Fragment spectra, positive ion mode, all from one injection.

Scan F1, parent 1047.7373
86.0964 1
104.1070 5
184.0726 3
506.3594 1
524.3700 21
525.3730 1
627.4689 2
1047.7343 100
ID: The ion is C52H109N2O14P2+.

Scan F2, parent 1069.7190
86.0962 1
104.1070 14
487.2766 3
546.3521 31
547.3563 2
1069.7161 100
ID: The ion is C52H108N2NaO14P2+.

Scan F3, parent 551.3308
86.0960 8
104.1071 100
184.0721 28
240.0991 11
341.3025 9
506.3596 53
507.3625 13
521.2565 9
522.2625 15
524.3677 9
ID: Fragments with one fitting formula: 104.1071 C5H14NO+, 86.0960 C5H12N+. Formula: undetermined. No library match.

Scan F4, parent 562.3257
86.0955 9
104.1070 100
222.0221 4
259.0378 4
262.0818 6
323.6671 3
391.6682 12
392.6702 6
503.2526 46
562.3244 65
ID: Tentatively the lipid LPC 18:0 (C26H54NO7P, [M+K]+). Estimated probability 0.53.
Annotated peaks: m/z 86.0955 C5H12N+ | m/z 104.1070 C5H14NO+ | m/z 503.2526 C23H45KO7P+ (C3H9N lost) | m/z 562.3244 precursor

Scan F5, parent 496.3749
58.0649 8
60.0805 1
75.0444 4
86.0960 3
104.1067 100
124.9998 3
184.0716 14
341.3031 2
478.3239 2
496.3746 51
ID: Probably LPC O-17:0, C25H54NO6P, as [M+H]+. Estimated probability 0.79.
Annotated peaks: m/z 58.0649 C3H8N+ | m/z 75.0444 C3H7O2+ | m/z 104.1067 C5H14NO+ | m/z 496.3746 precursor

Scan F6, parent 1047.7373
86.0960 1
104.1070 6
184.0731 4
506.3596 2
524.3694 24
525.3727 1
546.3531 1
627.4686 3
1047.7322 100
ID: The ion is C52H109N2O14P2+.

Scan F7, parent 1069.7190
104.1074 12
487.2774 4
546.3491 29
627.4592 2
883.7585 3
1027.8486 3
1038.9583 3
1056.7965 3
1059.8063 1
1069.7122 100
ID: Tentative composition C52H108N2NaO14P2+.

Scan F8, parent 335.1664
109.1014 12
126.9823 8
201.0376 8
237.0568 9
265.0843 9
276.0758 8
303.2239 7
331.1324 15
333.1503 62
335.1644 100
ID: Fragments with one fitting formula: 109.1014 C8H13+. Formula: undetermined. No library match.

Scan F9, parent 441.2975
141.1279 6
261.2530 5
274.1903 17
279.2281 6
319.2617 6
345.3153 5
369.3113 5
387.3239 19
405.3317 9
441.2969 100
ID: Formula: undetermined. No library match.

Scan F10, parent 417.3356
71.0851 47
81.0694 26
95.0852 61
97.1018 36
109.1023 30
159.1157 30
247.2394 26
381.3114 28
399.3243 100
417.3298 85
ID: Mass differences fit H2O to 399.3243. Fragments with one fitting formula: 95.0852 C7H11+, 81.0694 C6H9+, 71.0851 C5H11+. Formula: undetermined. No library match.

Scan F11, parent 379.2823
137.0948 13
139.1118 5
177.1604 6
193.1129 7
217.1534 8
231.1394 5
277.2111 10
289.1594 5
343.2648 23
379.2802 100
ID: Fragments with one fitting formula: 139.1118 C9H15O+. Formula: undetermined. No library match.

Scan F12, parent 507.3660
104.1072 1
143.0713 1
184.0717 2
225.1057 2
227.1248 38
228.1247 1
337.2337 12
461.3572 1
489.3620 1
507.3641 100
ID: Tentative composition C28H52NaO6+. Estimated probability 0.53.
Annotated peaks: m/z 227.1248 C10H20NaO4+ | m/z 337.2337 C18H34NaO4+ (C10H18O2 lost) | m/z 507.3641 precursor

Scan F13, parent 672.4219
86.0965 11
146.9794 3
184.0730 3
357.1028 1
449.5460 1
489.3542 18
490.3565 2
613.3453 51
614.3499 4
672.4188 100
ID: Tentative composition C33H64NNaO9P+. Estimated probability 0.65.
Annotated peaks: m/z 86.0965 C5H12N+ | m/z 613.3453 C30H55NaO9P+ (C3H9N lost) | m/z 672.4188 precursor

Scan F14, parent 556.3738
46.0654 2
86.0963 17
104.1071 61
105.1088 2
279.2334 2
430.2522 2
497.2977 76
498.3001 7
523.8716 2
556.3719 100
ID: Probably LPC O-20:2, C28H56NO6P, as [M+Na]+. Estimated probability 0.78.
Annotated peaks: m/z 86.0963 C5H12N+ | m/z 104.1071 C5H14NO+ | m/z 497.2977 C25H47NaO6P+ (C3H9N lost) | m/z 556.3719 precursor

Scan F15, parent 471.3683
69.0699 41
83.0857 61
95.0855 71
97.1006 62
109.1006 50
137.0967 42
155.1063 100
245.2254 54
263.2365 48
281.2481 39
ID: Tentative composition C27H51O6+. Estimated probability 0.69.
Annotated peaks: m/z 69.0699 C5H9+ | m/z 83.0857 C6H11+ | m/z 95.0855 C7H11+ | m/z 97.1006 C7H13+ | m/z 109.1006 C8H13+ | m/z 137.0967 C9H13O+ | m/z 155.1063 C9H15O2+ | m/z 245.2254 C18H29+ | m/z 263.2365 C18H31O+

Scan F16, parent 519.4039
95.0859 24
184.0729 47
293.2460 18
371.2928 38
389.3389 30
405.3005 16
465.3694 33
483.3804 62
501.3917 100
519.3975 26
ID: Mass differences fit H2O to 501.3917, 2 H2O to 483.3804. Fragments with one fitting formula: 95.0859 C7H11+. Formula: undetermined. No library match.

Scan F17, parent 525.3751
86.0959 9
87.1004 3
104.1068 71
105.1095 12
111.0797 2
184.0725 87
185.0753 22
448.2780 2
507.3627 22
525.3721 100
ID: Mass differences fit H2O to 507.3627. Fragments with one fitting formula: 104.1068 C5H14NO+, 86.0959 C5H12N+. Formula: undetermined. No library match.

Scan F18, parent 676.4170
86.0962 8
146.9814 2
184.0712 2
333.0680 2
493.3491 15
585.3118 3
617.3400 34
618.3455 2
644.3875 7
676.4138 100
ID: Mass differences fit CH4O to 644.3875. Fragments with one fitting formula: 86.0962 C5H12N+. Tentative formulas, best first: C36H58N3O9+ (score 0.20, explains 75%). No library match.

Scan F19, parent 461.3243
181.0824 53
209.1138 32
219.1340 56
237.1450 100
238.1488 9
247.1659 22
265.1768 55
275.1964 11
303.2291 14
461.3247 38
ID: Formula: undetermined. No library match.

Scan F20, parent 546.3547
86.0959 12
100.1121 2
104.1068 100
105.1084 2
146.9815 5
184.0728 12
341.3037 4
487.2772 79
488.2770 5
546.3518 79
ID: C26H54NNaO7P+; most likely C26H54NO7P as [M+Na]+. No structure assigned. Estimated probability 0.96.
Annotated peaks: m/z 86.0959 C5H12N+ | m/z 104.1068 C5H14NO+ | m/z 146.9815 C2H5NaO4P+ | m/z 487.2772 C23H45NaO7P+ (C3H9N lost) | m/z 546.3518 precursor

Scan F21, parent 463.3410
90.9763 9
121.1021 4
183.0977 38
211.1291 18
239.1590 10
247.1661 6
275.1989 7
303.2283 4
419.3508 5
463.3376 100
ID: Mass differences fit CO2 to 419.3508. Formula: undetermined. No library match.

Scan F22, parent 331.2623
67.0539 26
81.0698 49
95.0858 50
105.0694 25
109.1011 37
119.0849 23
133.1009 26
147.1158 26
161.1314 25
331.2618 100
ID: Tentatively the lipid FA 22:4;O (C22H36O3, [M+H-H2O]+). Estimated probability 0.83.
Annotated peaks: m/z 67.0539 C5H7+ | m/z 81.0698 C6H9+ | m/z 95.0858 C7H11+ | m/z 105.0694 C8H9+ | m/z 109.1011 C8H13+ | m/z 119.0849 C9H11+ | m/z 133.1009 C10H13+ (C12H22O2 lost) | m/z 147.1158 C11H15+ (C11H20O2 lost) | m/z 161.1314 C12H17+ (C10H18O2 lost) | m/z 331.2618 precursor

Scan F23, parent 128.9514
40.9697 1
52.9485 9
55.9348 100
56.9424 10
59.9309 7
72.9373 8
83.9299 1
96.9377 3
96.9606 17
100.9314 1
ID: Likely inorganic or metal-containing ion. Estimated probability 0.80.

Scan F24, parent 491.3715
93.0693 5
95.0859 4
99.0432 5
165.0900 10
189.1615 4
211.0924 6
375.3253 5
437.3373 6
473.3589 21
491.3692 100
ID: Mass differences fit H2O to 473.3589. Fragments with one fitting formula: 95.0859 C7H11+, 93.0693 C7H9+. Tentative formulas, best first: C28H52NaO5+ (score 0.20, explains 78%). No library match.

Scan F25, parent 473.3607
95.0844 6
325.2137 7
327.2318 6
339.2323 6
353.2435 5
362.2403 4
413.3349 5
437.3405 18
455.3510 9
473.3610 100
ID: Formula: undetermined. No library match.

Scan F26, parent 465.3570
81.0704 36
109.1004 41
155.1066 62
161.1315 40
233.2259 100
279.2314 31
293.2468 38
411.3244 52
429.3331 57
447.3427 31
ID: Mass differences fit 3 H2O to 411.3244. Fragments with one fitting formula: 161.1315 C12H17+, 155.1066 C9H15O2+, 109.1004 C8H13+, 81.0704 C6H9+. Formula: undetermined. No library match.

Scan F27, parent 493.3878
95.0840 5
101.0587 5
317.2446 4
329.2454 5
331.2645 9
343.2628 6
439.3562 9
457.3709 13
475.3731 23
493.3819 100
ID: Mass differences fit 3 H2O to 439.3562. Formula: undetermined. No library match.

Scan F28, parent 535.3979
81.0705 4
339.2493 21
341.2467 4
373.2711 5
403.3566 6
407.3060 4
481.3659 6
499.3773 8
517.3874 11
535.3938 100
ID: Mass differences fit H2O to 517.3874, 2 H2O to 499.3773, 3 H2O to 481.3659, C5H8O4 to 403.3566. Formula: undetermined. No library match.

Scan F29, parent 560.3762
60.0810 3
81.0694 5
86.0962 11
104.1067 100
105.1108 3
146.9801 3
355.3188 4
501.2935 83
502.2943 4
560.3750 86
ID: Fragments with one fitting formula: 104.1067 C5H14NO+, 86.0962 C5H12N+. Formula: undetermined. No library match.

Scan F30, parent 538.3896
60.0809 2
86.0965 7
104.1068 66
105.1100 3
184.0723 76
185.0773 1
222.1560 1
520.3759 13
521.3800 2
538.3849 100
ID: The ion is C27H57NO7P+. Estimated probability 1.00.
Annotated peaks: m/z 86.0965 C5H12N+ | m/z 104.1068 C5H14NO+ | m/z 184.0723 C5H15NO4P+ | m/z 520.3759 C27H55NO6P+ (H2O lost) | m/z 538.3849 precursor

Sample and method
Source: Homo sapiens
Acquired on: 6545 Q-TOF LC/MS
Study: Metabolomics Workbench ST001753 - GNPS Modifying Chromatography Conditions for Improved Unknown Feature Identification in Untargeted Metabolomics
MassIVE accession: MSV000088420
